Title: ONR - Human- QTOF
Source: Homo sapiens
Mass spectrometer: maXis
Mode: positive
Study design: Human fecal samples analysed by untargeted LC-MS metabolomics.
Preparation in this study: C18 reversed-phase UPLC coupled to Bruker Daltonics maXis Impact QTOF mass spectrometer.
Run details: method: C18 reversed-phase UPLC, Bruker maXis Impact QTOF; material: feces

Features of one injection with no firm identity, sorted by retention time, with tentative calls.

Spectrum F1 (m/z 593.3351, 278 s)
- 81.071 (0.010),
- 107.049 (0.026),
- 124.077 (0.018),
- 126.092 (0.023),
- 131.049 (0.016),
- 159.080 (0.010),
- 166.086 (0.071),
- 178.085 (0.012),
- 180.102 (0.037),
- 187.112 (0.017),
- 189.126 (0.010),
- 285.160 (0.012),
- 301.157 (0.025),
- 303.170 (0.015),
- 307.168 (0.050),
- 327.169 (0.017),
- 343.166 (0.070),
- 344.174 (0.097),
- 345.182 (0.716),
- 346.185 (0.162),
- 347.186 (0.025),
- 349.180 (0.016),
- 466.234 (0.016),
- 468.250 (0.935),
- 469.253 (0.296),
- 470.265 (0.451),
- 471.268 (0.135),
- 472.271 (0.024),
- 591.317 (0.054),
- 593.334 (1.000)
[M+H]+ of C33H44N4O6; best candidate, uncertain: Urobilinogen, CCC1=C(C)C(Cc2[nH]c(Cc3[nH]c(CC4NC(=O)C(C)=C4CC)c(C)c3CCC(=O)O)c(CCC(=O)O)c2C)NC1=O.
Structure candidates for C33H44N4O6 [M+H]+, most likely first: Urobilinogen, CCC1=C(C)C(Cc2[nH]c(Cc3[nH]c(CC4NC(=O)C(C)=C4CC)c(C)c3CCC(=O)O)c(CCC(=O)O)c2C)NC1=O (59%); CCC=C(C)C(Cc1[nH]c(C=C2N=C(CC3NC(=O)C(C)=C3CC)C(C)=C2CCC(=O)O)c(CCC(=O)O)c1C)NC=O (4%); CCC1=C(C)C(Cc2[nH]c(Cc3[nH]c(CC4NC(=O)C(CC)=C4C)c(C)c3CCC(=O)O)c(CCC(=O)O)c2C)NC1=O (4%); none of these (33%)
Peak assignments: 166.086: C9H12NO2+; 593.334: precursor

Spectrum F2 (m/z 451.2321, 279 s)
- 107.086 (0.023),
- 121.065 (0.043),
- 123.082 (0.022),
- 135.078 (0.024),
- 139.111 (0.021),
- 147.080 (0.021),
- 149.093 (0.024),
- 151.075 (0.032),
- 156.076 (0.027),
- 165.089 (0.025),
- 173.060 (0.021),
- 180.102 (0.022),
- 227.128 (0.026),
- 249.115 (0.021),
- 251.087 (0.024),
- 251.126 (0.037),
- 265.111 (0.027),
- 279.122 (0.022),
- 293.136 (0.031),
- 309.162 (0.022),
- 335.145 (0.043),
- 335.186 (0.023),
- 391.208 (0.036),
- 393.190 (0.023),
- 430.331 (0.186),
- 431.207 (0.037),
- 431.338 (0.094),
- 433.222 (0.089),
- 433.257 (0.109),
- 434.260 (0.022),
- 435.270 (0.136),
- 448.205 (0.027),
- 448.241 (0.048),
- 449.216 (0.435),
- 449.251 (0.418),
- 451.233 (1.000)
Ion formula probably C24H35O8+. Another ion of the same compound would help confirm this.

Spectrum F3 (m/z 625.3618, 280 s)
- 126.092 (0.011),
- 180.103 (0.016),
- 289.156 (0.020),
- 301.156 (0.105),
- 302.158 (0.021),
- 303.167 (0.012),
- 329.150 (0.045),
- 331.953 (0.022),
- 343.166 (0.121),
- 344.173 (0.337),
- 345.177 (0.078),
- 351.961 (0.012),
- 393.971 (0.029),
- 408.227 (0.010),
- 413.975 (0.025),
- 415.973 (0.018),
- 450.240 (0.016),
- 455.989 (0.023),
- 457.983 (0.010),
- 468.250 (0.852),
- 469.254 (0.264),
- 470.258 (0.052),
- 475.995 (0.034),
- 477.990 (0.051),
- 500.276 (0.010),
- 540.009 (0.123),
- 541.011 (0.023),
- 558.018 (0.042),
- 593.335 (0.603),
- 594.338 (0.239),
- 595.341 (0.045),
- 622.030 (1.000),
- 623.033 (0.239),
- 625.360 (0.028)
C34H49N4O7+; most likely C34H48N4O7 as [M+H]+. No structure assigned.
Peak assignments: 301.156: C17H21N2O3+; 593.335: C33H45N4O6+ (CH4O lost); 625.360: precursor

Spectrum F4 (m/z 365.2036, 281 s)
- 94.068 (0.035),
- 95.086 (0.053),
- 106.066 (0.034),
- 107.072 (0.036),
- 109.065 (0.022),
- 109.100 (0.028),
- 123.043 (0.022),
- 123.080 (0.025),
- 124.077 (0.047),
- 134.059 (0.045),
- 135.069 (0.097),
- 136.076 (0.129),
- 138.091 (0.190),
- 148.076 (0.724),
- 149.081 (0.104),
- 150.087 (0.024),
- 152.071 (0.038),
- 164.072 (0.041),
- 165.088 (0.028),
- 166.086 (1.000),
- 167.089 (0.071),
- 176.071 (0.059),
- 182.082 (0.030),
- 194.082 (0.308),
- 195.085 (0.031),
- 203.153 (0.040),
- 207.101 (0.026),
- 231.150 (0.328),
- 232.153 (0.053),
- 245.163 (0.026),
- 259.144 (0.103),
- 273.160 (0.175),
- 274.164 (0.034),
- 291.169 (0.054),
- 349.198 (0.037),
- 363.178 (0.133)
Ion formula probably C19H29N2O5+.
Peak assignments: 95.086: C7H11+; 124.077: C7H10NO+; 134.059: C8H8NO+; 136.076: C8H10NO+; 138.091: C8H12NO+; 148.076: C9H10NO+; 164.072: C9H10NO2+; 166.086: C9H12NO2+; 176.071: C10H10NO2+; 194.082: C10H12NO3+; 203.153: C13H19N2+; 231.150: C14H19N2O+; 259.144: C15H19N2O2+; 273.160: C16H21N2O2+ (C3H8O3 lost); 291.169: C16H23N2O3+ (C3H6O2 lost)

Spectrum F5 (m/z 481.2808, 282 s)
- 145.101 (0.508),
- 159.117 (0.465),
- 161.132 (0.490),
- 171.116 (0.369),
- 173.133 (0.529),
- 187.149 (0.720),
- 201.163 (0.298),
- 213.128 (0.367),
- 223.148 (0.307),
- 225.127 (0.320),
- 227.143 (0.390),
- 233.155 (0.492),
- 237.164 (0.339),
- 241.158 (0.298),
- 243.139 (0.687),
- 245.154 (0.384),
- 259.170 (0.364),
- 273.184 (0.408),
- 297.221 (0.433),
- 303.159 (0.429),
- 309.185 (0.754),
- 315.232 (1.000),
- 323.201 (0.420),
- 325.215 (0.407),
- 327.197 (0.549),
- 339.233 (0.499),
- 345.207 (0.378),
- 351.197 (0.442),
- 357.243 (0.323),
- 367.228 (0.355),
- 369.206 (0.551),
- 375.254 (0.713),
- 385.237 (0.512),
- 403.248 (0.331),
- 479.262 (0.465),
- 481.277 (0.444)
Ion formula probably C26H41O8+. This scan alone may not settle the call.
Peak assignments: 145.101: C11H13+; 159.117: C12H15+; 161.132: C12H17+; 171.116: C13H15+; 173.133: C13H17+; 187.149: C14H19+; 201.163: C15H21+; 213.128: C15H17O+; 223.148: C17H19+; 225.127: C16H17O+; 227.143: C16H19O+; 233.155: C15H21O2+; 237.164: C18H21+; 241.158: C17H21O+; 243.139: C16H19O2+; 245.154: C16H21O2+; 259.170: C17H23O2+; 273.184: C18H25O2+; 297.221: C21H29O+; 303.159: C18H23O4+; 315.232: C21H31O2+; 339.233: C23H31O2+; 345.207: C21H29O4+; 351.197: C23H27O3+; 357.243: C23H33O3+; 367.228: C24H31O3+; 369.206: C23H29O4+; 375.254: C23H35O4+; 385.237: C24H33O4+ (C2H8O4 lost); 403.248: C24H35O5+ (C2H6O3 lost); 481.277: precursor

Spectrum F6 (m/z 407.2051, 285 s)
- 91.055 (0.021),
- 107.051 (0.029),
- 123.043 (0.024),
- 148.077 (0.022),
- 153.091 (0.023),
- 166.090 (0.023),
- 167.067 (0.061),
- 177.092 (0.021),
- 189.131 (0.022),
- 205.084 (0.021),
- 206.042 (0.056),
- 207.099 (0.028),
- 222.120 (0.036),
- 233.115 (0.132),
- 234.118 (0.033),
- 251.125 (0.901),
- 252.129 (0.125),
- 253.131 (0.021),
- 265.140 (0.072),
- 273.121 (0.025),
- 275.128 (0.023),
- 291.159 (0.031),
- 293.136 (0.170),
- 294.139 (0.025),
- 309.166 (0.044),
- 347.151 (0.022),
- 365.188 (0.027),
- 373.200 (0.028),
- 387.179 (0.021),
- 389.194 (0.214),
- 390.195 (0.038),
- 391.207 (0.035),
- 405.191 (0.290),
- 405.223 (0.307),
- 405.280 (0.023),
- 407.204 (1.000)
Ion formula probably C20H32NaO7+.
Peak assignments: 167.067: C7H12NaO3+; 233.115: C12H18NaO3+; 251.125: C12H20NaO4+; 265.140: C13H22NaO4+; 309.166: C15H26NaO5+ (C5H6O2 lost); 389.194: C20H30NaO6+ (H2O lost); 407.204: precursor

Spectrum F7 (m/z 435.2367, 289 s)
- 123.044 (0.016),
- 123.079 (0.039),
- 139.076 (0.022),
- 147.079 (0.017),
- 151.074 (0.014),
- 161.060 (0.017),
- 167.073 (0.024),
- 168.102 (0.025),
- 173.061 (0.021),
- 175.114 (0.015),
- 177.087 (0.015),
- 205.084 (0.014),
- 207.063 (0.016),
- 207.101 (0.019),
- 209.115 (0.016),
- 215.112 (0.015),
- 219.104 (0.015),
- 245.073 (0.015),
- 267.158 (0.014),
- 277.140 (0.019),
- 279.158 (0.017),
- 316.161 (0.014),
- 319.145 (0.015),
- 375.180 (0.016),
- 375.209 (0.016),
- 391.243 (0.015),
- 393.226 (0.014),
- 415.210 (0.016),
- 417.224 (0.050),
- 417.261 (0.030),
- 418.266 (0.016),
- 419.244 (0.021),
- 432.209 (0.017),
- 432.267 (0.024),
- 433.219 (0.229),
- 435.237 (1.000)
Ion formula probably C22H36NaO7+. This scan alone may not settle the call.

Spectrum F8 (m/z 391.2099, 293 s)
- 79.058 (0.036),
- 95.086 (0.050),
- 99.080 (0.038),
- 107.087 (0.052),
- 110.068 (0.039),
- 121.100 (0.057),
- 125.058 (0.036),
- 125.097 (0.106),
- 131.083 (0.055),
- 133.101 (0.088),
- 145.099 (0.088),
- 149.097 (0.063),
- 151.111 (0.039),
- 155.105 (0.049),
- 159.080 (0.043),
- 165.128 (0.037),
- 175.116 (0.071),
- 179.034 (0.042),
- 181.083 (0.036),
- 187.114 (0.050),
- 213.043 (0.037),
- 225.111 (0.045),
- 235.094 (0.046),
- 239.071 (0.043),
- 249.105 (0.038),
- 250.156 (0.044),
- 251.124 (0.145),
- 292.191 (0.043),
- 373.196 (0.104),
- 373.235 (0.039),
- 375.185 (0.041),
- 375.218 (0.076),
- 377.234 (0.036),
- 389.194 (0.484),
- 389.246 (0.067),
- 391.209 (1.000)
Ion formula probably C20H32NaO6+. This scan alone may not settle the call.
Peak assignments: 95.086: C7H11+; 99.080: C6H11O+; 107.087: C8H11+; 125.058: C5H10NaO2+; 125.097: C8H13O+; 133.101: C10H13+; 149.097: C10H13O+; 155.105: C7H16NaO2+; 165.128: C11H17O+; 181.083: C8H14NaO3+; 187.114: C13H15O+; 235.094: C11H16NaO4+; 251.124: C12H20NaO4+; 373.196: C20H30NaO5+ (H2O lost); 391.209: precursor

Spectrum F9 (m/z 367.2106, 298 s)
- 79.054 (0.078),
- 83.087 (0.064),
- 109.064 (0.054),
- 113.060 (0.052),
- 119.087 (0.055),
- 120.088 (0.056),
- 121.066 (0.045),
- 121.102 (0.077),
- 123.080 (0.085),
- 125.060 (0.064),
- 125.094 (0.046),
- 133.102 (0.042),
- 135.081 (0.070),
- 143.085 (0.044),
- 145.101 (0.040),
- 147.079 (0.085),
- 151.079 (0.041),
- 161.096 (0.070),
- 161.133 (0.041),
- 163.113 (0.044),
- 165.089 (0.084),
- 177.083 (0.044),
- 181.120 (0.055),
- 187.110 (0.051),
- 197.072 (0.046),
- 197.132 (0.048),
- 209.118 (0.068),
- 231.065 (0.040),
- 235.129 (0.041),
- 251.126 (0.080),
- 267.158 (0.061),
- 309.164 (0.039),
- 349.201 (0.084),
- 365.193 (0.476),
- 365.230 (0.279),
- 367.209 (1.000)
Ion formula probably C18H32NaO6+. This scan alone may not settle the call.
Peak assignments: 79.054: C6H7+; 83.087: C6H11+; 113.060: C6H9O2+; 119.087: C9H11+; 121.066: C8H9O+; 121.102: C9H13+; 125.060: C7H9O2+; 125.094: C6H14NaO+; 133.102: C10H13+; 135.081: C9H11O+; 143.085: C11H11+; 161.133: C12H17+; 163.113: C11H15O+; 165.089: C8H14NaO2+; 181.120: C9H18NaO2+; 209.118: C12H17O3+; 235.129: C12H20NaO3+; 251.126: C12H20NaO4+; 349.201: C18H30NaO5+ (H2O lost); 367.209: precursor

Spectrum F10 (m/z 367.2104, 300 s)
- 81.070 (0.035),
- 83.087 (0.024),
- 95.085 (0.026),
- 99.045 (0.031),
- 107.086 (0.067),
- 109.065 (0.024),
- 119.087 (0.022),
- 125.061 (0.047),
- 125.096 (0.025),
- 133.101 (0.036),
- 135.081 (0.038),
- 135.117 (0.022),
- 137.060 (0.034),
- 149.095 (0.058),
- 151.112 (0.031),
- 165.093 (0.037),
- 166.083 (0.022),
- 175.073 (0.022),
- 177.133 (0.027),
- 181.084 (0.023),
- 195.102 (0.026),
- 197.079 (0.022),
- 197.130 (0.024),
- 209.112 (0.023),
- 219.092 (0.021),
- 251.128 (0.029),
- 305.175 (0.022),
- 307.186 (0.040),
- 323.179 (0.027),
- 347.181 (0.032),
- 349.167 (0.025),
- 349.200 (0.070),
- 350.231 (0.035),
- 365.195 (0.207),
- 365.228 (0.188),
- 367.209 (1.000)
Ion formula probably C18H32NaO6+. This scan alone may not settle the call.
Peak assignments: 81.070: C6H9+; 83.087: C6H11+; 99.045: C5H7O2+; 107.086: C8H11+; 109.065: C7H9O+; 119.087: C9H11+; 125.061: C7H9O2+; 135.081: C9H11O+; 135.117: C10H15+; 137.060: C8H9O2+; 151.112: C10H15O+; 165.093: C10H13O2+; 175.073: C9H12NaO2+; 181.084: C8H14NaO3+; 251.128: C12H20NaO4+; 307.186: C16H28NaO4+ (C2H4O2 lost); 349.200: C18H30NaO5+ (H2O lost); 367.209: precursor

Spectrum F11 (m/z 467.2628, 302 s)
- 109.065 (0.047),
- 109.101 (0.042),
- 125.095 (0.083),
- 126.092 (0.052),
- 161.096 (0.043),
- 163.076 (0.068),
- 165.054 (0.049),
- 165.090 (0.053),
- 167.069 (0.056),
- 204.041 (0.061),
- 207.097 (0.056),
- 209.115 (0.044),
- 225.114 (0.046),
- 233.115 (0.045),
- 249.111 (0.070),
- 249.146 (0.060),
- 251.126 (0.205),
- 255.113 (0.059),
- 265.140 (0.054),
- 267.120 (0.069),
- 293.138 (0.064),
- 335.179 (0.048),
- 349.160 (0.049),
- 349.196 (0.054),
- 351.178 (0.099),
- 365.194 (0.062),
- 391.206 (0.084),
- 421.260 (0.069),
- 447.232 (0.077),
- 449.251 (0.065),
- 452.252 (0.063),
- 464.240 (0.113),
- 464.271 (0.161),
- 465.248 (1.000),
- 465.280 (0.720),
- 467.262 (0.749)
Ion formula probably C23H40NaO8+. This scan alone may not settle the call.

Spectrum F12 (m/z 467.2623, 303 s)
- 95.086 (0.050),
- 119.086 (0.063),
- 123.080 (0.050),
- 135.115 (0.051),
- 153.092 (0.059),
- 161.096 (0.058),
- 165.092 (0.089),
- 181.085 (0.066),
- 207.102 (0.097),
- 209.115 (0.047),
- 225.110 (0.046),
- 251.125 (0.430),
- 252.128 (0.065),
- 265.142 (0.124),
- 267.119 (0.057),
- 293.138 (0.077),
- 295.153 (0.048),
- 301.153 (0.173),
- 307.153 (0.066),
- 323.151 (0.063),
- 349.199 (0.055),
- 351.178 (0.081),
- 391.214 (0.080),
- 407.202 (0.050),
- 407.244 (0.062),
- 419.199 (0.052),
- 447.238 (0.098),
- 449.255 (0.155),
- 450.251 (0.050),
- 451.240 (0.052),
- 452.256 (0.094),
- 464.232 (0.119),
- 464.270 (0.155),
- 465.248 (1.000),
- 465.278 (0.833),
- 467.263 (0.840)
C23H40NaO8+; most likely C23H40O8 as [M+Na]+. No structure assigned.

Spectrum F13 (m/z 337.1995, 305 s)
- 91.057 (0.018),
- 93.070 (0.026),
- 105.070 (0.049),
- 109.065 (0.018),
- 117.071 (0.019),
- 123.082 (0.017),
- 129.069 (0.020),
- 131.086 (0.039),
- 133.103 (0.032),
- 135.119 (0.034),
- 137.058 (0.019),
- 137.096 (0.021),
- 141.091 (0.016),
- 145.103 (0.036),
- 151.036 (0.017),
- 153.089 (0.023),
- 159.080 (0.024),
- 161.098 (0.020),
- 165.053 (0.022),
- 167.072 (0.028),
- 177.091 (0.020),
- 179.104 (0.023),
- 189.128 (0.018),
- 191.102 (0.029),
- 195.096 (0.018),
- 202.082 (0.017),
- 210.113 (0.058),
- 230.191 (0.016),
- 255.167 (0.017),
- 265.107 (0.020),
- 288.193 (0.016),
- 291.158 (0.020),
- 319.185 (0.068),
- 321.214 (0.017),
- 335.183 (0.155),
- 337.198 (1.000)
Ion formula probably C17H30NaO5+. This scan alone may not settle the call.
Peak assignments: 93.070: C7H9+; 105.070: C8H9+; 109.065: C7H9O+; 117.071: C9H9+; 123.082: C8H11O+; 131.086: C10H11+; 133.103: C10H13+; 135.119: C10H15+; 137.058: C6H10NaO2+; 145.103: C11H13+; 151.036: C6H8NaO3+; 153.089: C7H14NaO2+; 161.098: C11H13O+; 167.072: C9H11O3+; 177.091: C11H13O2+; 179.104: C9H16NaO2+; 265.107: C12H18NaO5+ (C5H12 lost); 291.158: C15H24NaO4+ (C2H6O lost); 319.185: C17H28NaO4+ (H2O lost); 337.198: precursor

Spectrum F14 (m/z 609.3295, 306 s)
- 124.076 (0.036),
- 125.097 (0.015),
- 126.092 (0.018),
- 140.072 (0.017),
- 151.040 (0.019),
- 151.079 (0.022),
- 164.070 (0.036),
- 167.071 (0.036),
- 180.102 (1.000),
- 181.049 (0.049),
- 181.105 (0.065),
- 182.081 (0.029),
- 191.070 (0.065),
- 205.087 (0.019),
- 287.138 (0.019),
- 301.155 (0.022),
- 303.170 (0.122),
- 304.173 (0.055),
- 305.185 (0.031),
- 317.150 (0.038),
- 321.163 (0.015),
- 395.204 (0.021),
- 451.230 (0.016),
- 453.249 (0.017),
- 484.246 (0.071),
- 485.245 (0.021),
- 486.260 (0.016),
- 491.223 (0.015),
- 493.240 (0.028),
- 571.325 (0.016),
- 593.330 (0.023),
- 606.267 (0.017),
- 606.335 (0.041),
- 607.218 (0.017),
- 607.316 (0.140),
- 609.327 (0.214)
C33H45N4O7+; most likely C33H44N4O7 as [M+H]+. No structure assigned. Class: Tetrapyrroles and derivatives.
Structure candidates for C33H44N4O7 [M+H]+, most likely first: CCC1=C(C)C(Cc2[nH]c(Cc3[nH]c(CC4NC(=O)C(C)=C4CCO)c(C)c3CCC(=O)O)c(CCC(=O)O)c2C)NC1=O (30%); CC=C1C(=O)NC(Cc2[nH]c(Cc3[nH]c(=CC4NC(=O)C(C)C4CC)c(=CO)c3CCC(=O)O)c(CCC(=O)O)c2C)C1C (4%); CCC1C(=O)NC(Cc2[nH]c(Cc3[nH]c(C=C4NC(=O)C(C)C4CC)c(C)c3CCC(=O)O)c(CCC(=O)O)c2C)C1=CO (4%); none of these (62%)
Peak assignments: 180.102: C10H14NO2+; 191.070: C11H11O3+; 609.327: precursor

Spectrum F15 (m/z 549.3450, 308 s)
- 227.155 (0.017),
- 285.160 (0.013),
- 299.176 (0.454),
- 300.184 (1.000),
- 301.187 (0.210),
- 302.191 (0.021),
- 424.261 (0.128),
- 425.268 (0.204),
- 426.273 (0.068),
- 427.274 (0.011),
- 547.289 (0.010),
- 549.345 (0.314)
C32H45N4O4+; most likely C32H44N4O4 as [M+H]+. No structure assigned. Class: Tetrapyrroles and derivatives. This scan alone may not settle the call.
Peak assignments: 299.176: C18H23N2O2+; 425.268: C27H37O4+; 549.345: precursor

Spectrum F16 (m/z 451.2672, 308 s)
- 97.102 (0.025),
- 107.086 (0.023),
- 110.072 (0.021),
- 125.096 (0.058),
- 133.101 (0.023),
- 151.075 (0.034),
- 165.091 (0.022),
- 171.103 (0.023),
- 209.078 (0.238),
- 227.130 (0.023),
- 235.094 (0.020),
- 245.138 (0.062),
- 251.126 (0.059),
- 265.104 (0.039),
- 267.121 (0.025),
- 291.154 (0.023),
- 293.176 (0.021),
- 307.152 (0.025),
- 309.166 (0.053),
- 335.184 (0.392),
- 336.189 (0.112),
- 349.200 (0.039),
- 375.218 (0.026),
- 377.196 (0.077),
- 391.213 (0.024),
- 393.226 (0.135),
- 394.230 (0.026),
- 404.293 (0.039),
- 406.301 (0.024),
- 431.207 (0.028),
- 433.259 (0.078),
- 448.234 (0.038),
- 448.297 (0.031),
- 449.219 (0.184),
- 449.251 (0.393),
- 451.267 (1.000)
Ion formula probably C23H40NaO7+.
Peak assignments: 97.102: C7H13+; 107.086: C8H11+; 125.096: C8H13O+; 133.101: C10H13+; 165.091: C10H13O2+; 171.103: C9H15O3+; 209.078: C9H14NaO4+; 227.130: C12H19O4+; 265.104: C12H18NaO5+; 291.154: C15H24NaO4+; 307.152: C15H24NaO5+; 309.166: C15H26NaO5+; 335.184: C17H28NaO5+; 377.196: C19H30NaO6+ (C4H10O lost); 391.213: C20H32NaO6+ (C3H8O lost); 433.259: C23H38NaO6+ (H2O lost); 451.267: precursor
